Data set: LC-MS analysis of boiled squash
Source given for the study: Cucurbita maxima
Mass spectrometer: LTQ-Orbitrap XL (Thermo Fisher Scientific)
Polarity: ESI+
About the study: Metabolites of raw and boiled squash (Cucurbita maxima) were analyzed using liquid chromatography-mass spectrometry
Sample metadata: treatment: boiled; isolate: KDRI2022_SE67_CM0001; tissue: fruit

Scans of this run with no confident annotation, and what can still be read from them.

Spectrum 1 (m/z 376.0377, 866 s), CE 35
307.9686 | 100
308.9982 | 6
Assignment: [M+H]+ of C15H16Cl3N3O2, probably Prochloraz, CCCN(CCOc1c(Cl)cc(Cl)cc1Cl)C(=O)n1ccnc1. This scan alone may not settle the call. Estimated probability 0.83.
Possible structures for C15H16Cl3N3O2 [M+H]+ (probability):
Prochloraz, CCCN(CCOc1c(Cl)cc(Cl)cc1Cl)C(=O)n1ccnc1: 83%
other: 17%
Peak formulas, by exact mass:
308.9982: C11H12Cl3N2O2+

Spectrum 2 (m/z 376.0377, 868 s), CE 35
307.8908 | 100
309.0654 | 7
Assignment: The ion is C15H17Cl3N3O2+. This scan alone may not settle the call. Much of the strong signal is not assigned to this ion.

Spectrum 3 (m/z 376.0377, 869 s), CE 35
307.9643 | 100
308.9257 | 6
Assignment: [M+H]+ of C15H16Cl3N3O2, probably Prochloraz, CCCN(CCOc1c(Cl)cc(Cl)cc1Cl)C(=O)n1ccnc1. This scan alone may not settle the call. Estimated probability 0.81.
Possible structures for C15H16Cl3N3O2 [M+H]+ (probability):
Prochloraz, CCCN(CCOc1c(Cl)cc(Cl)cc1Cl)C(=O)n1ccnc1: 81%
other: 19%

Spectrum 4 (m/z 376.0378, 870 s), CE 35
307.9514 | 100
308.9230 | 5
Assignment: Best ion formula, uncertain: C15H17Cl3N3O2+. This scan alone may not settle the call. Much of the strong signal is not assigned to this ion.

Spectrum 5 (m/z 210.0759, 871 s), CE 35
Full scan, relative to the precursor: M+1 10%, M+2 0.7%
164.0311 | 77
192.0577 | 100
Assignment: Best ion formula, uncertain: C10H12NO4+. This scan alone may not settle the call. Much of the strong signal is not assigned to this ion.

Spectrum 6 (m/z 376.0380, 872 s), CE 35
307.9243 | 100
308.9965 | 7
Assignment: The ion is C15H17Cl3N3O2+. This scan alone may not settle the call. Much of the strong signal is not assigned to this ion.

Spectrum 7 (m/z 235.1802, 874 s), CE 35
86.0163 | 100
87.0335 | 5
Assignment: Best ion formula, uncertain: C14H23N2O+. Estimated probability 0.67.

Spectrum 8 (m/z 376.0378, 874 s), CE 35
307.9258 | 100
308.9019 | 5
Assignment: The ion is C15H17Cl3N3O2+. This scan alone may not settle the call. Much of the strong signal is not assigned to this ion.

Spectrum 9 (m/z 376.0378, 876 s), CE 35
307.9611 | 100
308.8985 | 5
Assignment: Best ion formula, uncertain: C15H17Cl3N3O2+. This scan alone may not settle the call. Much of the strong signal is not assigned to this ion.

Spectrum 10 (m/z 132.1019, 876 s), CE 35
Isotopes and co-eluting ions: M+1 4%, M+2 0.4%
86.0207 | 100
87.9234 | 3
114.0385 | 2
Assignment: Best ion formula, uncertain: C6H14NO2+. Much of the strong signal is not assigned to this ion.

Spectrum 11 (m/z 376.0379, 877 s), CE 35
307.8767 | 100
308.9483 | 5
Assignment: The ion is C15H17Cl3N3O2+. This scan alone may not settle the call. Much of the strong signal is not assigned to this ion.

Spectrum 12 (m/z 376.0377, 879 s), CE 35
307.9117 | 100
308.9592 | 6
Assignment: The ion is C15H17Cl3N3O2+. This scan alone may not settle the call. Much of the strong signal is not assigned to this ion.

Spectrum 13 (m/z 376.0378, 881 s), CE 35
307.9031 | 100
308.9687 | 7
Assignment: The ion is C15H17Cl3N3O2+. This scan alone may not settle the call. Much of the strong signal is not assigned to this ion.

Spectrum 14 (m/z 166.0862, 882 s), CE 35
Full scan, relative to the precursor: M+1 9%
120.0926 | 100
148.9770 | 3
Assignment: Best ion formula, uncertain: C9H12NO2+. This scan alone may not settle the call.

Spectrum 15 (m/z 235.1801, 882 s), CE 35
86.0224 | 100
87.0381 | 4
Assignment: Best ion formula, uncertain: C14H23N2O+. Much of the strong signal is not assigned to this ion.

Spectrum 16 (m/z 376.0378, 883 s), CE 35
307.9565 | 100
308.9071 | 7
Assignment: Best ion formula, uncertain: C15H17Cl3N3O2+. This scan alone may not settle the call. Much of the strong signal is not assigned to this ion.

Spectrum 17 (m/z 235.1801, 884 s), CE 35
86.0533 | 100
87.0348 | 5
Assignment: Best ion formula, uncertain: C14H23N2O+. Much of the strong signal is not assigned to this ion.

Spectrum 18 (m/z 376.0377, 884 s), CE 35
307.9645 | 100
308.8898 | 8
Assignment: [M+H]+ of C15H16Cl3N3O2; a weak lead is Prochloraz, CCCN(CCOc1c(Cl)cc(Cl)cc1Cl)C(=O)n1ccnc1 or something close to it. Estimated probability 0.61.
Possible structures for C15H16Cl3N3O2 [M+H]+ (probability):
Prochloraz, CCCN(CCOc1c(Cl)cc(Cl)cc1Cl)C(=O)n1ccnc1: 45%
other: 55%

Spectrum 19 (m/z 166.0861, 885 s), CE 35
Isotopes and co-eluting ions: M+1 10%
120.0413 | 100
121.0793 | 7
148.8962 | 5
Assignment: The ion is C9H12NO2+. This scan alone may not settle the call. Much of the strong signal is not assigned to this ion.

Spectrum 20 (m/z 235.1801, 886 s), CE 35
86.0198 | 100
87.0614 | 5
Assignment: Best ion formula, uncertain: C14H23N2O+. Much of the strong signal is not assigned to this ion.

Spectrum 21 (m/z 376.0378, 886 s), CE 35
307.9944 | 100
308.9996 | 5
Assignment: The ion is C15H17Cl3N3O2+. This scan alone may not settle the call. Much of the strong signal is not assigned to this ion.

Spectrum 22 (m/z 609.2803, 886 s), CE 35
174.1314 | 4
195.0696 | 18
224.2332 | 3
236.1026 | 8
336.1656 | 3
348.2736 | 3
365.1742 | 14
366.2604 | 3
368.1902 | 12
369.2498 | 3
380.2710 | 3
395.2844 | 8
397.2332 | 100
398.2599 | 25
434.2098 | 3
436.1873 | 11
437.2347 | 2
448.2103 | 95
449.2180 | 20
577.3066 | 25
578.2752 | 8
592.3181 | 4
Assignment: [M+H]+ of C33H40N2O9; best candidate, uncertain: Reserpine, COC(=O)C1C2CC3c4[nH]c5cc(OC)ccc5c4CCN3CC2CC(OC(=O)c2cc(OC)c(OC)c(OC)c2)C1OC. This scan alone may not settle the call. Estimated probability 0.51.
Possible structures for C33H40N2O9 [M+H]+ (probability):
Reserpine, COC(=O)C1C2CC3c4[nH]c5cc(OC)ccc5c4CCN3CC2CC(OC(=O)c2cc(OC)c(OC)c(OC)c2)C1OC: 51%
Methoserpidine, COC(=O)C1C2CC3c4[nH]c5ccc(OC)cc5c4CCN3CC2CC(OC(=O)c2cc(OC)c(OC)c(OC)c2)C1OC: 12%
other: 37%
Peak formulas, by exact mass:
368.1902: C15H30NO9+
397.2332: C20H33N2O6+
448.2103: C27H30NO5+
